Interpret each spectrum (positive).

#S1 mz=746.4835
* mz = 81.0341; rel = 352; id = C5H5O+
* mz = 81.0705; rel = 352; id = C6H9+
* mz = 95.0496; rel = 461; id = C6H7O+
* mz = 109.1016; rel = 360; id = C8H13+
* mz = 119.0857; rel = 340; id = C9H11+
* mz = 123.0807; rel = 280; id = C8H11O+
* mz = 133.1013; rel = 314; id = C10H13+
* mz = 147.1167; rel = 340; id = C11H15+
* mz = 173.1326; rel = 359; id = C13H17+
* mz = 191.1430; rel = 662; id = C13H19O+
* mz = 209.1536; rel = 372; id = C13H21O2+
* mz = 257.2263; rel = 398; id = C19H29+
* mz = 313.1797; rel = 999; id = C20H25O3+
* mz = 331.1902; rel = 882; id = C20H27O4+
-> Best ion formula, uncertain: C42H68NO10+. CE 27.5.
Possible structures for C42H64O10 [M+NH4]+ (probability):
- CC1(C)CCC2(C(=O)O)CCC3(C)C(=CCC4C5(C)CCC(OC(=O)CCCCC(=O)O)C(C)(COC(=O)CCCCC(=O)O)C5CCC43C)C2C1 0.14
- CC1(C)CCC2(C(=O)O)CCC3(C)C(=CCC4C5(C)CCC(OC(=O)CC(C)(C)C(=O)O)C(C)(COC(=O)CC(C)(C)C(=O)O)C5CCC43C)C2C1 0.06
- CC1(C)CCC2(C(=O)O)CCC3(C)C(=CCC4C5(C)CCC(OC(=O)C(C)(C)CC(=O)O)C(C)(COC(=O)C(C)(C)CC(=O)O)C5CCC43C)C2C1 0.04
- not listed 0.76

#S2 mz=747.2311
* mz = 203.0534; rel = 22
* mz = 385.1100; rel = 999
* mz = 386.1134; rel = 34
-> Candidate ion formulas, none certain: C30H44NaO20+, score 0.32. CE 27.5.

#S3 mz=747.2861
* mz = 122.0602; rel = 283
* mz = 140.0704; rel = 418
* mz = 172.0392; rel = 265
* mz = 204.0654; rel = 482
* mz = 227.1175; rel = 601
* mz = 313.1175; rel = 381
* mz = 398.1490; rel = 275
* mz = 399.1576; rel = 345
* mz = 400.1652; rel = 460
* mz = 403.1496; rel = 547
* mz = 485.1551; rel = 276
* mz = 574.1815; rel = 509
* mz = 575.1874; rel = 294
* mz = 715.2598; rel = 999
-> Precursor loses CH4O to 715.2598. Fragments with one fitting formula: 140.0704 C7H10NO2+, 122.0602 C7H8NO+. CE 27.5.

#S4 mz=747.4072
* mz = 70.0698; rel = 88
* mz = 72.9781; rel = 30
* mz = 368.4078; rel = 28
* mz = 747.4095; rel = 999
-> Best ion formula, uncertain: C42H60NaO10+. CE 27.5.

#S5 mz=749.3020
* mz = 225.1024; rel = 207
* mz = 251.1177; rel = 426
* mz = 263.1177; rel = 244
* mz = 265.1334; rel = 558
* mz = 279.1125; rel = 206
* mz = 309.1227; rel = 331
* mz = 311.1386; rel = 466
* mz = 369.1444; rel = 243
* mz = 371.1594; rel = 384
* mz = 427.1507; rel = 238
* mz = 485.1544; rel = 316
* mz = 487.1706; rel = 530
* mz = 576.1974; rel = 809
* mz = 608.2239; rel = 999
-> No confident match or formula. CE 27.5.

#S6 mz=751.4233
* mz = 61.0293; rel = 64; id = C2H5O2+
* mz = 67.0551; rel = 45; id = C5H7+
* mz = 69.0343; rel = 27; id = C4H5O+
* mz = 73.0292; rel = 43; id = C3H5O2+
* mz = 79.0547; rel = 33; id = C6H7+
* mz = 81.0706; rel = 51; id = C6H9+
* mz = 85.0291; rel = 66; id = C4H5O2+
* mz = 91.0395; rel = 36; id = C3H7O3+
* mz = 91.0549; rel = 30; id = C7H7+
* mz = 93.0705; rel = 31; id = C7H9+
* mz = 95.0863; rel = 37; id = C7H11+
* mz = 97.0289; rel = 56; id = C5H5O2+
* mz = 519.2934; rel = 81; id = C27H44NaO8+
* mz = 751.4236; rel = 999; id = precursor
-> C38H64NaO13+; most likely C38H64O13 as [M+Na]+. No structure assigned. CE 27.5.

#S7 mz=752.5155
* mz = 57.0708; rel = 673; id = C4H9+ (*C(C)(C)C)
* mz = 87.0447; rel = 301; id = C4H7O2+
* mz = 89.0603; rel = 999; id = C4H9O2+ (*CCOCCO)
* mz = 91.0550; rel = 88; id = C7H7+
* mz = 121.0650; rel = 201; id = C8H9O+
* mz = 131.0702; rel = 113; id = C6H11O3+
* mz = 133.0860; rel = 700; id = C6H13O3+ (*CCOCCOCCO)
* mz = 147.0805; rel = 109; id = C10H11O+
* mz = 149.0961; rel = 67; id = C10H13O+
* mz = 165.0911; rel = 97; id = C10H13O2+
* mz = 177.1124; rel = 273; id = C8H17O4+ (*CCOCCOCCOCCO)
* mz = 233.1898; rel = 214; id = C16H25O+ (*CCOc1ccc(C(C)(C)CC(C)(C)C)cc1)
* mz = 277.2160; rel = 283; id = C18H29O2+ (*CCOCCOc1ccc(C(C)(C)CC(C)(C)C)cc1)
* mz = 321.2423; rel = 86; id = C20H33O3+ (*CCOCCOCCOc1ccc(C(C)(C)CC(C)(C)C)cc1)
-> [M+NH4]+ of C38H70O13, probably CC(C)(C)CC(C)(C)c1ccc(OCCOCCOCCOCCOCCOCCOCCOCCOCCOCCOCCOCCO)cc1. Class: Benzene and substituted derivatives. CE 27.5.
Possible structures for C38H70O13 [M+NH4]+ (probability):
- CC(C)(C)CC(C)(C)c1ccc(OCCOCCOCCOCCOCCOCCOCCOCCOCCOCCOCCOCCO)cc1 0.73
- CCCCCCCCc1ccc(OCCOCCOCCOCCOCCOCCOCCOCCOCCOCCOCCOCCO)cc1 0.04
- not listed 0.23

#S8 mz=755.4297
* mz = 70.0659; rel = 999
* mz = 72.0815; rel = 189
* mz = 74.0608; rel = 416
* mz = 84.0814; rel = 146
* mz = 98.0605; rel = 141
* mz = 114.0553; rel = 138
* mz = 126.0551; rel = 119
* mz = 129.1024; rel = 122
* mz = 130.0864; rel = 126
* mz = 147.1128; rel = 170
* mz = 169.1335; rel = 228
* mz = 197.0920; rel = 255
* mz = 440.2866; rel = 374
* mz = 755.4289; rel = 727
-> Fragments with one fitting formula: 169.1335 C9H17N2O+, 147.1128 C6H15N2O2+, 130.0864 C6H12NO2+, 129.1024 C6H13N2O+, 126.0551 C6H8NO2+, 114.0553 C5H8NO2+, 98.0605 C5H8NO+, 84.0814 C5H10N+. CE 27.5.

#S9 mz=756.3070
* mz = 69.0342; rel = 39
* mz = 71.0499; rel = 38
* mz = 73.0292; rel = 76; id = C3H5O2+
* mz = 83.0498; rel = 30
* mz = 85.0291; rel = 76; id = C4H5O2+
* mz = 89.0390; rel = 23
* mz = 97.0290; rel = 61; id = C5H5O2+
* mz = 117.0337; rel = 72; id = C8H5O+
* mz = 129.0548; rel = 24
* mz = 145.0284; rel = 294; id = C9H5O2+
* mz = 149.0598; rel = 25
* mz = 177.0546; rel = 999; id = C10H9O3+
* mz = 178.0580; rel = 25
* mz = 339.1073; rel = 273; id = C16H19O8+
-> C35H50NO17+; most likely C35H46O17 as [M+NH4]+. No structure assigned. CE 27.5.

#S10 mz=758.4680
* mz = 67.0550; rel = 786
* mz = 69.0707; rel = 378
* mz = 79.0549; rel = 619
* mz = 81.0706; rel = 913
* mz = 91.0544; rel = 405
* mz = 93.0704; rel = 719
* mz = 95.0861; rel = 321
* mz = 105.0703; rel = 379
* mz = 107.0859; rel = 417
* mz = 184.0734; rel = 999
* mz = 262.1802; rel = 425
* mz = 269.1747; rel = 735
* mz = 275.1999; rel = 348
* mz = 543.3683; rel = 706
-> Fragments with one fitting formula: 107.0859 C8H11+, 105.0703 C8H9+, 95.0861 C7H11+, 93.0704 C7H9+, 91.0544 C7H7+, 81.0706 C6H9+. Possible markers: 91.0544 (benzyl or tropylium). CE 27.5.

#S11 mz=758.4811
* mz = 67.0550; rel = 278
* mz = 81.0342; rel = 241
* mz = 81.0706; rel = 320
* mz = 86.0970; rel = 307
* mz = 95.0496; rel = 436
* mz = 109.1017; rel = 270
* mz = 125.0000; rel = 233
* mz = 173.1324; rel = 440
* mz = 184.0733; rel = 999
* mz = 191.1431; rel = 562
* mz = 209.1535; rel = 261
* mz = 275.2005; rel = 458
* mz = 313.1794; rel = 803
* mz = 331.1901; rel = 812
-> Candidate ion formulas, none certain: C36H73NO13P+, score 0.30; C41H69NNaO10+, score 0.15. Fragments with one fitting formula: 173.1324 C13H17+, 109.1017 C8H13+, 95.0496 C6H7O+, 86.0970 C5H12N+. CE 27.5.

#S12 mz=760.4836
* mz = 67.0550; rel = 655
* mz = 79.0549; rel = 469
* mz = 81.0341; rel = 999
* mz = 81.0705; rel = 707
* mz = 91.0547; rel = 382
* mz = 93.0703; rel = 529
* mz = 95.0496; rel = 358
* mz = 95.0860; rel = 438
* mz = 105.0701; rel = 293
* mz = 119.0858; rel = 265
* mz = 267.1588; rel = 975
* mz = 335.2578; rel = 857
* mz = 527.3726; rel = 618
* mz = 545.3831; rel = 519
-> Fragments with one fitting formula: 119.0858 C9H11+, 105.0701 C8H9+, 95.0860 C7H11+, 95.0496 C6H7O+, 93.0703 C7H9+, 91.0547 C7H7+, 81.0705 C6H9+, 81.0341 C5H5O+, 79.0549 C6H7+. Possible markers: 91.0547 (benzyl or tropylium). CE 27.5.

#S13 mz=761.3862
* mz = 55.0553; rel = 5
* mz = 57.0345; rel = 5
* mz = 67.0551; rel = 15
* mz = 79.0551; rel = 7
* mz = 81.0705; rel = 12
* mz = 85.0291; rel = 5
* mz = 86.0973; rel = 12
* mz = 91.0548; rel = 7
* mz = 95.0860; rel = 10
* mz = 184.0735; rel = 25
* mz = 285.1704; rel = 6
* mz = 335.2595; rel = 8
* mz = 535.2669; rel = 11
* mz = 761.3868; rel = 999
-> Fragments with one fitting formula: 95.0860 C7H11+, 91.0548 C7H7+, 81.0705 C6H9+. Possible markers: 91.0548 (benzyl or tropylium). CE 27.5.

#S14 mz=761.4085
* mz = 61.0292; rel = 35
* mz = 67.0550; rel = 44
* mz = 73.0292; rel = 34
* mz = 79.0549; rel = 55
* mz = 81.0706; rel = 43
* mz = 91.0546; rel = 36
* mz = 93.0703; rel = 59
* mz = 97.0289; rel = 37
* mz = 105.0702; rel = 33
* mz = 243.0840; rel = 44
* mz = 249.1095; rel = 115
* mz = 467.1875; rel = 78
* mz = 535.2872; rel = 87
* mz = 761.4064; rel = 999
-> Fragments with one fitting formula: 105.0702 C8H9+, 97.0289 C5H5O2+, 93.0703 C7H9+, 91.0546 C7H7+, 79.0549 C6H7+. Possible markers: 91.0546 (benzyl or tropylium). CE 27.5.

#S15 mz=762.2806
* mz = 55.0551; rel = 109; id = C4H7+
* mz = 69.0342; rel = 32
* mz = 81.0341; rel = 44; id = C5H5O+
* mz = 81.0705; rel = 51; id = C6H9+
* mz = 83.0498; rel = 999; id = C5H7O+
* mz = 85.0291; rel = 90; id = C4H5O2+
* mz = 87.0081; rel = 38
* mz = 97.0289; rel = 54; id = C5H5O2+
* mz = 105.0183; rel = 30
* mz = 109.0287; rel = 46; id = C6H5O2+
* mz = 127.0392; rel = 68; id = C6H7O3+
* mz = 213.1275; rel = 28
* mz = 231.1383; rel = 117; id = C15H19O2+
* mz = 273.0594; rel = 22
-> Best ion formula, uncertain: C33H48NO19+. CE 27.5.

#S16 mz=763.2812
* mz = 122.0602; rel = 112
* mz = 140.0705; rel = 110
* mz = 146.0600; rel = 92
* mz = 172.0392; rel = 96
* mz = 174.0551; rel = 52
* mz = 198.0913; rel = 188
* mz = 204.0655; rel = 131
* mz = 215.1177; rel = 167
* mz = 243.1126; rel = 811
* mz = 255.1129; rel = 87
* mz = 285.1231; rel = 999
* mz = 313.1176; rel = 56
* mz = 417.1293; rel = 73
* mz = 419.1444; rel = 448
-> Fragments with one fitting formula: 140.0705 C7H10NO2+, 122.0602 C7H8NO+. CE 27.5.

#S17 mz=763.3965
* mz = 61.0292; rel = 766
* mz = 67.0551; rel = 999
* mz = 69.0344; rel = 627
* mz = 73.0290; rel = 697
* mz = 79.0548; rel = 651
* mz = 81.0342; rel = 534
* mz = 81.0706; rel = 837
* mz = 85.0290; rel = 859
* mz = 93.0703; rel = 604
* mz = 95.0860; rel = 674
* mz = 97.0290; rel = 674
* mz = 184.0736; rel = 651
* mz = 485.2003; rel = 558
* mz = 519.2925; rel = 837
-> Fragments with one fitting formula: 97.0290 C5H5O2+, 95.0860 C7H11+, 93.0703 C7H9+, 85.0290 C4H5O2+, 79.0548 C6H7+, 73.0290 C3H5O2+. CE 27.5.

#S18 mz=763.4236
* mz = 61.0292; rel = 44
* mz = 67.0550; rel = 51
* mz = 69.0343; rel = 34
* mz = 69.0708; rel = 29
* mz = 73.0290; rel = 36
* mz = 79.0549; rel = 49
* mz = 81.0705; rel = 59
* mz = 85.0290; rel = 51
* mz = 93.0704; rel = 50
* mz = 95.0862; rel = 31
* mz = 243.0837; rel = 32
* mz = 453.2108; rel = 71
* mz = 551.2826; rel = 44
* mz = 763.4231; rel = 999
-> Fragments with one fitting formula: 95.0862 C7H11+, 93.0704 C7H9+, 85.0290 C4H5O2+, 81.0705 C6H9+, 79.0549 C6H7+, 73.0290 C3H5O2+. CE 27.5.

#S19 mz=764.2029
* mz = 85.0290; rel = 24
* mz = 89.0391; rel = 130; id = C7H5+
* mz = 117.0337; rel = 320; id = C8H5O+
* mz = 134.0362; rel = 21
* mz = 137.0597; rel = 22
* mz = 145.0283; rel = 658; id = C9H5O2+
* mz = 149.0597; rel = 101; id = C9H9O2+
* mz = 177.0545; rel = 999; id = C10H9O3+
* mz = 178.0580; rel = 24
* mz = 181.0493; rel = 334; id = C9H9O4+
-> Best ion formula, uncertain: C34H38NO19+. CE 27.5.

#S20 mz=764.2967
* mz = 57.0707; rel = 855; id = C4H9+
* mz = 69.0343; rel = 168; id = C4H5O+
* mz = 81.0342; rel = 136; id = C5H5O+
* mz = 85.0290; rel = 344; id = C4H5O2+
* mz = 85.0654; rel = 999; id = C5H9O+
* mz = 87.0082; rel = 145; id = C3H3O3+
* mz = 97.0289; rel = 156; id = C5H5O2+
* mz = 105.0186; rel = 114; id = C3H5O4+
* mz = 109.0287; rel = 197; id = C6H5O2+
* mz = 127.0391; rel = 290; id = C6H7O3+
* mz = 231.0498; rel = 91; id = C9H11O7+
* mz = 273.0605; rel = 165; id = C11H13O8+
* mz = 323.1386; rel = 177
* mz = 324.1419; rel = 170
-> Best ion formula, uncertain: C33H50NO19+. CE 27.5.

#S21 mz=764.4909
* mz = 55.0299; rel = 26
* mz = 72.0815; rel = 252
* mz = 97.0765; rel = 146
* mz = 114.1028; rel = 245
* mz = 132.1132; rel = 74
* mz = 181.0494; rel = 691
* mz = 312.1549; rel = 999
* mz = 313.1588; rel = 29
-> Fragments with one fitting formula: 132.1132 C5H14N3O+, 114.1028 C5H12N3+, 97.0765 C5H9N2+. CE 27.5.

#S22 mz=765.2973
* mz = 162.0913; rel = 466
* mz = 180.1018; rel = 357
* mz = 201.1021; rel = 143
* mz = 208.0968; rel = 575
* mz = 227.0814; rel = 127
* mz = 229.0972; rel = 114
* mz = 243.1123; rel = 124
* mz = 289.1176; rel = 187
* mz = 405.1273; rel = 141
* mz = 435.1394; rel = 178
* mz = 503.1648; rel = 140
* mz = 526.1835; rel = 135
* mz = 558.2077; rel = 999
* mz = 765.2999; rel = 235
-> No annotation. CE 27.5.

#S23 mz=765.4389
* mz = 61.0292; rel = 56; id = C2H5O2+
* mz = 67.0551; rel = 45; id = C5H7+
* mz = 69.0343; rel = 34; id = C4H5O+
* mz = 73.0291; rel = 40; id = C3H5O2+
* mz = 79.0548; rel = 40; id = C6H7+
* mz = 81.0341; rel = 28; id = C5H5O+
* mz = 81.0705; rel = 47; id = C6H9+
* mz = 91.0397; rel = 34; id = C3H7O3+
* mz = 93.0704; rel = 42; id = C7H9+
* mz = 97.0289; rel = 49; id = C5H5O2+
* mz = 443.1876; rel = 34
* mz = 487.2154; rel = 39; id = C21H36NaO11+
* mz = 519.2936; rel = 80; id = C27H44NaO8+
* mz = 765.4385; rel = 999; id = precursor
-> C39H66NaO13+; most likely C39H66O13 as [M+Na]+. No structure assigned. CE 27.5.

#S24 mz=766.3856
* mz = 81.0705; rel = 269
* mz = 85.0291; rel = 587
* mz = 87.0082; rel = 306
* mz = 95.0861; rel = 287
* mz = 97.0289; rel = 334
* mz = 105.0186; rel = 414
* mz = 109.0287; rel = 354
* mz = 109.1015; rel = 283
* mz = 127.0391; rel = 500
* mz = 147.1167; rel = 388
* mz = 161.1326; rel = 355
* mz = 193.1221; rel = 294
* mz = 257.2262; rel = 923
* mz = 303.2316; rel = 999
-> Fragments with one fitting formula: 161.1326 C12H17+, 147.1167 C11H15+, 127.0391 C6H7O3+, 109.1015 C8H13+, 109.0287 C6H5O2+, 105.0186 C3H5O4+, 97.0289 C5H5O2+, 95.0861 C7H11+, 87.0082 C3H3O3+, 85.0291 C4H5O2+, 81.0705 C6H9+. CE 27.5.

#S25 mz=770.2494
* mz = 57.0343; rel = 81; id = C3H5O+
* mz = 69.0343; rel = 106; id = C4H5O+
* mz = 71.0499; rel = 151; id = C4H7O+
* mz = 73.0291; rel = 284; id = C3H5O2+
* mz = 83.0497; rel = 84; id = C5H7O+
* mz = 85.0290; rel = 285; id = C4H5O2+
* mz = 97.0289; rel = 161; id = C5H5O2+
* mz = 122.0603; rel = 264; id = C7H8NO+
* mz = 145.0282; rel = 80; id = C9H5O2+
* mz = 150.0551; rel = 206; id = C8H8NO2+
* mz = 163.0390; rel = 779; id = C9H7O3+
* mz = 168.0656; rel = 999; id = C8H10NO3+
* mz = 325.0918; rel = 210; id = C15H17O8+
* mz = 492.1501; rel = 265; id = C23H26NO11+
-> C34H44NO19+; most likely C34H43NO19 as [M+H]+. No structure assigned. CE 27.5.

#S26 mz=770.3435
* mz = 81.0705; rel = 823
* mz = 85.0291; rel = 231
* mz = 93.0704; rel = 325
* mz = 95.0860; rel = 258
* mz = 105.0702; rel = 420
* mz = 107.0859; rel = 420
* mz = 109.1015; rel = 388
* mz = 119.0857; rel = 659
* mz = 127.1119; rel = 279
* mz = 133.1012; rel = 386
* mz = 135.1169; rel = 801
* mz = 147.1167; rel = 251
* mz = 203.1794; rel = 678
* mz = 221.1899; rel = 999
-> Fragments with one fitting formula: 147.1167 C11H15+, 135.1169 C10H15+, 133.1012 C10H13+, 127.1119 C8H15O+, 119.0857 C9H11+, 109.1015 C8H13+, 107.0859 C8H11+, 105.0702 C8H9+, 95.0860 C7H11+, 93.0704 C7H9+, 85.0291 C4H5O2+, 81.0705 C6H9+. CE 27.5.

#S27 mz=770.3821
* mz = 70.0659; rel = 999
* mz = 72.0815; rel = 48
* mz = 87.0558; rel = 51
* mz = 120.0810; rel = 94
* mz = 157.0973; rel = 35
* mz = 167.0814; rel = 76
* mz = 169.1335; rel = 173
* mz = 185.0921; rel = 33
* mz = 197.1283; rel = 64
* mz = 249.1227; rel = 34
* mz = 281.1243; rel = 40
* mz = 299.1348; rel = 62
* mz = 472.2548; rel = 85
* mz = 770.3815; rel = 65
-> Fragments with one fitting formula: 169.1335 C9H17N2O+, 167.0814 C8H11N2O2+, 120.0810 C8H10N+, 87.0558 C3H7N2O+. CE 27.5.

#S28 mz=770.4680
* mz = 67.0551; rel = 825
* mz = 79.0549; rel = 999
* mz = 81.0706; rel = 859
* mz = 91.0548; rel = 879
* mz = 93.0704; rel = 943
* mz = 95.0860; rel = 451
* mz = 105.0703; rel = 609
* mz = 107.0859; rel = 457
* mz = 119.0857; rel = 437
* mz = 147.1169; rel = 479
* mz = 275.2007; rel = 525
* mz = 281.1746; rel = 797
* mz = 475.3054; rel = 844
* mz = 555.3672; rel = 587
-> Fragments with one fitting formula: 147.1169 C11H15+, 119.0857 C9H11+, 107.0859 C8H11+, 105.0703 C8H9+, 95.0860 C7H11+, 93.0704 C7H9+, 91.0548 C7H7+. Possible markers: 91.0548 (benzyl or tropylium). CE 27.5.

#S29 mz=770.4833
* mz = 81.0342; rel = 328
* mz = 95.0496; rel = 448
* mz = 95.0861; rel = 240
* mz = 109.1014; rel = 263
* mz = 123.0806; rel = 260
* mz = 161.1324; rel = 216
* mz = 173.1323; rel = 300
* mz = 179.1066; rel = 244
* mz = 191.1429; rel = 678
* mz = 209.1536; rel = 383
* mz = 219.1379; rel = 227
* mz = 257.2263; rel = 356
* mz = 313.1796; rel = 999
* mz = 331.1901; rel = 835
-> Fragments with one fitting formula: 173.1323 C13H17+, 161.1324 C12H17+, 123.0806 C8H11O+, 109.1014 C8H13+, 95.0861 C7H11+, 95.0496 C6H7O+. CE 27.5.

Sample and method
Study organism: Leonurus japonicus
Instrument: Q Exactive
Data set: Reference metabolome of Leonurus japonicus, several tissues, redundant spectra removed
